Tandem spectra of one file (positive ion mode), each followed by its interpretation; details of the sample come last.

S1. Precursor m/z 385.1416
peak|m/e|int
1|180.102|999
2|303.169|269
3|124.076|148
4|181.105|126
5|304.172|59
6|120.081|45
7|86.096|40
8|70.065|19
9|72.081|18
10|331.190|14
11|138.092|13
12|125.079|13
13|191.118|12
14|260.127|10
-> Candidate ion formulas, none certain: C17H25N2O6S+ 0.15. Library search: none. Retention 2.7 min.

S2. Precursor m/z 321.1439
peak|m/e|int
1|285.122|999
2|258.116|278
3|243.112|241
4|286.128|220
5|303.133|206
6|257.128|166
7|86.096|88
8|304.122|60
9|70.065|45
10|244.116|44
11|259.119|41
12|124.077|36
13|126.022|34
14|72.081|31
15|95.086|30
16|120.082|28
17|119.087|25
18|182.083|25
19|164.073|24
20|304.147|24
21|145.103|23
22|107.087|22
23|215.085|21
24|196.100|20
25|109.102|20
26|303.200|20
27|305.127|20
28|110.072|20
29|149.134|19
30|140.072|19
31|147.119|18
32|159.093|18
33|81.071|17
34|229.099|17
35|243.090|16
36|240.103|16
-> C16H21N2O5+; most likely C16H20N2O5 as [M+H]+. No structure assigned. Retention 2.8 min.
Peak assignments: 70.065 = C4H8N+; 86.096 = C5H12N+; 243.112 = C14H15N2O2+ loss of C2H6O3; 257.128 = C15H17N2O2+ loss of CH2O2 + H2O; 285.122 = C16H17N2O3+ loss of 2 H2O; 303.133 = C16H19N2O4+ loss of H2O

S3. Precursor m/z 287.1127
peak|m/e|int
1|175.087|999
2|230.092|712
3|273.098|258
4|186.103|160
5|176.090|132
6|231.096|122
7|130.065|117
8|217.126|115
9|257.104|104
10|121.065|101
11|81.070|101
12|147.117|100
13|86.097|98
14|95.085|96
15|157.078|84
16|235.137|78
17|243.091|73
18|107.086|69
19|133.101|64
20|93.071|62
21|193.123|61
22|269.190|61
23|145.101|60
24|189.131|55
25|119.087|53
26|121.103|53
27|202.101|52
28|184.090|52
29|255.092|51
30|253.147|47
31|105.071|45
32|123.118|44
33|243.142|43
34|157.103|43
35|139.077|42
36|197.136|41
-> Tentative composition C14H15N4O3+. Retention 2.8 min.
Peak assignments: 81.070 = C6H9+; 93.071 = C7H9+; 95.085 = C7H11+; 105.071 = C8H9+; 107.086 = C8H11+; 119.087 = C9H11+; 121.065 = C8H9O+; 130.065 = C9H8N+; 133.101 = C10H13+; 145.101 = C11H13+; 147.117 = C11H15+; 175.087 = C10H11N2O+; 186.103 = C11H12N3+; 230.092 = C12H12N3O2+ loss of C2H3NO; 257.104 = C13H13N4O2+ loss of CH2O; 273.098 = C13H13N4O3+ loss of CH2

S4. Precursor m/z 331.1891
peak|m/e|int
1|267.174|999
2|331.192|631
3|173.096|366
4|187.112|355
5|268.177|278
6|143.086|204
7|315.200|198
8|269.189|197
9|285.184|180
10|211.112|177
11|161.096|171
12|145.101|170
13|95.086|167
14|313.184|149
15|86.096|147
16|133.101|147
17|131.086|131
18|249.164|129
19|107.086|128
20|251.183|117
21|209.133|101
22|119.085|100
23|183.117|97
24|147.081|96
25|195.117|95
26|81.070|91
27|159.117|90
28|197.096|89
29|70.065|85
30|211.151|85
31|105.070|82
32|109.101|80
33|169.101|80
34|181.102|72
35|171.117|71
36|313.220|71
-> Mass differences fit CH2O2 to 285.184, CH2O2 + H2O to 267.174. Small ions: 171.117 C13H15+, 169.101 C13H13+, 159.117 C12H15+, 145.101 C11H13+, 143.086 C11H11+, 133.101 C10H13+, 131.086 C10H11+, 119.085 C9H11+, 109.101 C8H13+, 107.086 C8H11+, 105.070 C8H9+, 95.086 C7H11+, 86.096 C5H12N+, 81.070 C6H9+, 70.065 C4H8N+. No confident formula. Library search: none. Retention 2.8 min.

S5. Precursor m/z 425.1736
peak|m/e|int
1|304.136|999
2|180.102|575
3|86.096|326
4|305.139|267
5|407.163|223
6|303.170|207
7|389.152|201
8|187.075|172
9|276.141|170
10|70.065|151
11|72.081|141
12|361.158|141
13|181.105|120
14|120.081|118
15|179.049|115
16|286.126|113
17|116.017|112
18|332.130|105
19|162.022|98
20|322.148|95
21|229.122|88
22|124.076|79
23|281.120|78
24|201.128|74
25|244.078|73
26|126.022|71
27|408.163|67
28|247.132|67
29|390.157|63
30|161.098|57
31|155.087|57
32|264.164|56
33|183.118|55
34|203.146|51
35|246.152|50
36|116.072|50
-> Mass differences fit H2O to 407.163, 2 H2O to 389.152, CH2O2 + H2O to 361.158. Small ions: 120.081 C8H10N+, 86.096 C5H12N+, 72.081 C4H10N+, 70.065 C4H8N+. Candidate ion formulas, none certain: C20H29N2O6S+ 0.45. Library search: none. Retention 2.8 min.

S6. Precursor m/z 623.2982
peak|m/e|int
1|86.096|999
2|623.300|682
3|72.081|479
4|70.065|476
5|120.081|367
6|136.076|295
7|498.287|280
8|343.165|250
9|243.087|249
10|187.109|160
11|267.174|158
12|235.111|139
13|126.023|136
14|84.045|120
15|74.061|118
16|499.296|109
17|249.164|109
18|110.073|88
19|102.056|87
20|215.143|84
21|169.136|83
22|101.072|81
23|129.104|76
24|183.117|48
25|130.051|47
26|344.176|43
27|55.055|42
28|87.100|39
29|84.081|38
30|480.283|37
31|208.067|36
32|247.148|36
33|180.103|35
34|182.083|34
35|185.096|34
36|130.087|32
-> Small ions: 120.081 C8H10N+, 102.056 C4H8NO2+, 101.072 C4H9N2O+, 86.096 C5H12N+, 84.045 C4H6NO+, 74.061 C3H8NO+, 72.081 C4H10N+, 70.065 C4H8N+. No confident formula. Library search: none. Retention 2.8 min.

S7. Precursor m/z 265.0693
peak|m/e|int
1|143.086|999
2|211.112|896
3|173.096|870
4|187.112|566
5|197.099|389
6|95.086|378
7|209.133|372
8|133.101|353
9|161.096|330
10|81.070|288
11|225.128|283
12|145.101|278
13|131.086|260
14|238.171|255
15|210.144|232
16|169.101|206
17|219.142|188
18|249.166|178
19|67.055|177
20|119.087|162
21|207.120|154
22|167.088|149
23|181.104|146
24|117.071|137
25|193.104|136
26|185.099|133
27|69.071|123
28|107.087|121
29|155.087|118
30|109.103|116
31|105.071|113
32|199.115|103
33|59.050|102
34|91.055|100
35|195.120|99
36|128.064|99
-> Small ions: 131.086 C10H11+, 105.071 C8H9+, 95.086 C7H11+, 91.055 C7H7+, 81.070 C6H9+, 69.071 C5H9+, 67.055 C5H7+, 59.050 C3H7O+. No confident formula. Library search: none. Retention 2.8 min.

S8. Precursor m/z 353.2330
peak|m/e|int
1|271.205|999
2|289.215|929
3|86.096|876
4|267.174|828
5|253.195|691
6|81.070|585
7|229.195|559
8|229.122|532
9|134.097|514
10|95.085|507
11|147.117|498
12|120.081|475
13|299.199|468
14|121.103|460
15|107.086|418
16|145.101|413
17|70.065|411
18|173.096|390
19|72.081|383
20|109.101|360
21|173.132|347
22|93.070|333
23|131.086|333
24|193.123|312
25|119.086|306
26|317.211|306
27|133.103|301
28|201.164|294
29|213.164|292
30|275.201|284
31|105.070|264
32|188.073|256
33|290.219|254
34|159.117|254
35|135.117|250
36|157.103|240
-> Mass differences fit 2 H2O to 317.211. Small ions: 159.117 C12H15+, 147.117 C11H15+, 145.101 C11H13+, 135.117 C10H15+, 134.097 C9H12N+, 131.086 C10H11+, 120.081 C8H10N+, 119.086 C9H11+, 109.101 C8H13+, 107.086 C8H11+, 105.070 C8H9+, 95.085 C7H11+, 93.070 C7H9+, 86.096 C5H12N+, 81.070 C6H9+, 72.081 C4H10N+, 70.065 C4H8N+. Candidate ion formulas, none certain: C21H29N4O+ 0.42. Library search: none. Retention 2.8 min.

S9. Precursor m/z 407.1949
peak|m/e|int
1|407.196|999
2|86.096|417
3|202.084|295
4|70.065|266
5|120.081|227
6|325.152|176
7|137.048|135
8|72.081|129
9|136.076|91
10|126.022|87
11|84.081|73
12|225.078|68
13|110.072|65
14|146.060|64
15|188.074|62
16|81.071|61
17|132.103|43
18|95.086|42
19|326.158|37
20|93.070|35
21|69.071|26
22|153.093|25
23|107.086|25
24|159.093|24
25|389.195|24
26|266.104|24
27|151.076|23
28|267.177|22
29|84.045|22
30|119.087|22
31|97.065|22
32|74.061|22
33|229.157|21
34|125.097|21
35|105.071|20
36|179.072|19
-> Tentative composition C22H28N2NaO4+. This ion alone may not settle the call. Retention 2.8 min.
Peak assignments: 69.071 = C5H9+; 70.065 = C4H8N+; 72.081 = C4H10N+; 74.061 = C3H8NO+; 81.071 = C6H9+; 84.045 = C4H6NO+; 84.081 = C5H10N+; 86.096 = C5H12N+; 93.070 = C7H9+; 95.086 = C7H11+; 97.065 = C6H9O+; 105.071 = C8H9+; 107.086 = C8H11+; 119.087 = C9H11+; 120.081 = C8H10N+; 125.097 = C8H13O+; 136.076 = C8H10NO+; 137.048 = C7H7NO2+•; 146.060 = C9H8NO+; 151.076 = C9H11O2+; 202.084 = C10H13NNaO2+; 225.078 = C14H11NO2+•; 229.157 = C14H22NaO+; 325.152 = C17H22N2NaO3+ loss of C5H6O; 407.196 = C22H28N2NaO4+ precursor

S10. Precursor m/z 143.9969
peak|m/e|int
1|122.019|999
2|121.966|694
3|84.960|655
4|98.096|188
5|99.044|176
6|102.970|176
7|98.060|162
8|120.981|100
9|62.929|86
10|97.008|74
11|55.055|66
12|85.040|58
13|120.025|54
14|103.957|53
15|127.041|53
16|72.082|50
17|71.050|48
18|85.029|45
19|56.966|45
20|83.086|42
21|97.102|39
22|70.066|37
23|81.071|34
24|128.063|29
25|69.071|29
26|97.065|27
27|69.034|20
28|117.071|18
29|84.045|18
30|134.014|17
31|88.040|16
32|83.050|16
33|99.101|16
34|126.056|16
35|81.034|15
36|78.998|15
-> Reads as inorganic or metal-containing ion. This scan alone may not settle the call. Retention 2.8 min.

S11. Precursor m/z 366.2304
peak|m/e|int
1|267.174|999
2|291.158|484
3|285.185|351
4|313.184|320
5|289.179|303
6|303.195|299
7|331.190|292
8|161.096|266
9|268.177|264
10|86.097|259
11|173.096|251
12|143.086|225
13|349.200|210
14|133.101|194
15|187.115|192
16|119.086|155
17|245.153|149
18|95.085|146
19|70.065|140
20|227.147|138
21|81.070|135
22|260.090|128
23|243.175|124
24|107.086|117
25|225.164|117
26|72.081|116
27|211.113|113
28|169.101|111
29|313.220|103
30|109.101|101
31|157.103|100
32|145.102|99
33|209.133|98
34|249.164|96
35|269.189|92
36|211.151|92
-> Tentative composition C20H32NO5+. This ion alone may not settle the call. Retention 2.9 min.
Peak assignments: 81.070 = C6H9+; 95.085 = C7H11+; 107.086 = C8H11+; 109.101 = C8H13+; 119.086 = C9H11+; 133.101 = C10H13+; 143.086 = C11H11+; 145.102 = C11H13+; 161.096 = C11H13O+; 169.101 = C13H13+; 173.096 = C12H13O+; 225.164 = C17H21+; 243.175 = C17H23O+; 245.153 = C16H21O2+; 249.164 = C19H21+; 267.174 = C19H23O+ loss of CH9NO4; 269.189 = C19H25O+ loss of CH7NO4; 285.185 = C19H25O2+ loss of CH7NO3; 289.179 = C18H25O3+ loss of C2H7NO2; 291.158 = C17H23O4+ loss of C3H9NO; 303.195 = C19H27O3+ loss of CH5NO2; 331.190 = C20H27O4+ loss of H2O + NH3; 349.200 = C20H29O5+ loss of NH3

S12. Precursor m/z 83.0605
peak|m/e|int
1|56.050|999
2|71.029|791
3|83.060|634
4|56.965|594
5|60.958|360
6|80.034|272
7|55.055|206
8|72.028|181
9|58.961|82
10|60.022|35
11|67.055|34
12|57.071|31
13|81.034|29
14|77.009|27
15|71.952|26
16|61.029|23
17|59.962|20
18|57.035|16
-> Composition C4H7N2+; not identified further. This scan alone may not settle the call. Much of the strong signal is not assigned to this ion. Retention 2.9 min.

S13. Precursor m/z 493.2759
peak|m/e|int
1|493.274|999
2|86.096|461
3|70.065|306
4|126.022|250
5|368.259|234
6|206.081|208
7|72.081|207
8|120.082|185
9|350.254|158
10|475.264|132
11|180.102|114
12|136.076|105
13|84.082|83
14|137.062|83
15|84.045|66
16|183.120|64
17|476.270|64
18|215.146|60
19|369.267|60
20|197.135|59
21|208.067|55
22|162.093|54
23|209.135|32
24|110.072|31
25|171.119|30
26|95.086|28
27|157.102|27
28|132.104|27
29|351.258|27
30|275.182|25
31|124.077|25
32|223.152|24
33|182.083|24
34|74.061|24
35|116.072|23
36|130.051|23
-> Mass differences fit H2O to 475.264. Small ions: 157.102 C12H13+, 124.077 C7H10NO+, 116.072 C5H10NO2+, 95.086 C7H11+, 86.096 C5H12N+, 84.082 C5H10N+, 84.045 C4H6NO+, 74.061 C3H8NO+, 72.081 C4H10N+, 70.065 C4H8N+. No confident formula. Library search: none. Retention 2.9 min.

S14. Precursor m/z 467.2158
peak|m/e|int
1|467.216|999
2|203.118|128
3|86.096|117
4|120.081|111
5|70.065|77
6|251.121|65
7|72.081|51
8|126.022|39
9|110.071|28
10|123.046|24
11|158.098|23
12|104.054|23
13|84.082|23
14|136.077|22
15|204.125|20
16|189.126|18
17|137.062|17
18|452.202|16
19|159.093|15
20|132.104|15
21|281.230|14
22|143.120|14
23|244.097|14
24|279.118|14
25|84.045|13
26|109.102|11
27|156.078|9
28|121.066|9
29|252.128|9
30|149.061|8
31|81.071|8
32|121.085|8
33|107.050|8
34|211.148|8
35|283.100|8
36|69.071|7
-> Tentatively JBIR-94, COc1cc(CCC(=O)NCCCCNC(=O)CCc2ccc(O)c(OC)c2)ccc1O (C24H32N2O6, [M+Na]+). This ion alone may not settle the call. Retention 2.9 min.
Peak assignments: 69.071 = C5H9+; 70.065 = C4H8N+; 72.081 = C4H10N+; 81.071 = C6H9+; 84.045 = C4H6NO+; 84.082 = C5H10N+; 86.096 = C5H12N+; 107.050 = C7H7O+; 109.102 = C8H13+; 120.081 = C8H10N+; 121.066 = C8H9O+; 156.078 = C9H11NNa+; 203.118 = C12H15N2O+; 211.148 = C16H19+; 244.097 = C14H14NO3+; 467.216 = C24H32N2NaO6+ precursor

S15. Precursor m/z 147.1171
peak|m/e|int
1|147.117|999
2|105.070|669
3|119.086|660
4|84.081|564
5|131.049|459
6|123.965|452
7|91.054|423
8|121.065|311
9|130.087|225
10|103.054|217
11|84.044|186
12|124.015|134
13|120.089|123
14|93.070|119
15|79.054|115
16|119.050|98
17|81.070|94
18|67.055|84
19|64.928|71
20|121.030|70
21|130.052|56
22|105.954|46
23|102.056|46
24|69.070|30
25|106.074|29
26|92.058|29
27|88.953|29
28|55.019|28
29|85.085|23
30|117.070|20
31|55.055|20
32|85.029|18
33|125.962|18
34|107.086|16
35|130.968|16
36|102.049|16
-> Mass differences fit C2H4 to 119.086, C3H6 to 105.070, C4H8 to 91.054, C5H8 to 79.054. Small ions: 119.086 C9H11+, 105.070 C8H9+, 103.054 C8H7+, 93.070 C7H9+, 91.054 C7H7+, 81.070 C6H9+, 79.054 C6H7+, 67.055 C5H7+. No confident formula. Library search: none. Retention 2.9 min.

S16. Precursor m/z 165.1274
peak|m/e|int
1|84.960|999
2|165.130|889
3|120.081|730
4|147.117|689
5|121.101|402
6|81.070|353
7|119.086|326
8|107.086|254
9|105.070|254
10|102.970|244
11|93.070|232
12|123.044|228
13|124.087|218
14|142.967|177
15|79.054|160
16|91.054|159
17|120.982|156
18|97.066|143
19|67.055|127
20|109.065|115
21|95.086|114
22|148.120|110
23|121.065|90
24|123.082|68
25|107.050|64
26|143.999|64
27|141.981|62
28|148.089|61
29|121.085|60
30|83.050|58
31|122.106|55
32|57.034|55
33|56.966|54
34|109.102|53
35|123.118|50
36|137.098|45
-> Mass differences fit H2O to 147.117, C2H6O to 119.086, C4H8 to 109.065, C5H8 to 97.066. Small ions: 147.117 C11H15+, 121.101 C9H13+, 120.081 C8H10N+, 119.086 C9H11+, 109.102 C8H13+, 107.086 C8H11+, 107.050 C7H7O+, 105.070 C8H9+, 97.066 C6H9O+, 95.086 C7H11+, 93.070 C7H9+, 91.054 C7H7+, 83.050 C5H7O+, 81.070 C6H9+, 79.054 C6H7+, 67.055 C5H7+, 57.034 C3H5O+. No confident formula. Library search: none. Retention 2.9 min.

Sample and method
Organism or sample type: Mus musculus
MS platform: Q-Exactive
Preparation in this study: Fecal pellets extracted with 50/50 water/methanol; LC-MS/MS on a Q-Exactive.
Extract: 50/50 water/methanol
Dose: 6 weeks
Latitude and longitude as deposited: 32.84 N, 117.26 W
Cage: 5
Treatment: intermittent hypoxia (IHH)
Medium: high-fat diet
Material: feces
Time: collection 12
Genotype: LDLR knockout
Setting: In chamber
Dataset: Mouse Fecal Metabolites
Accession: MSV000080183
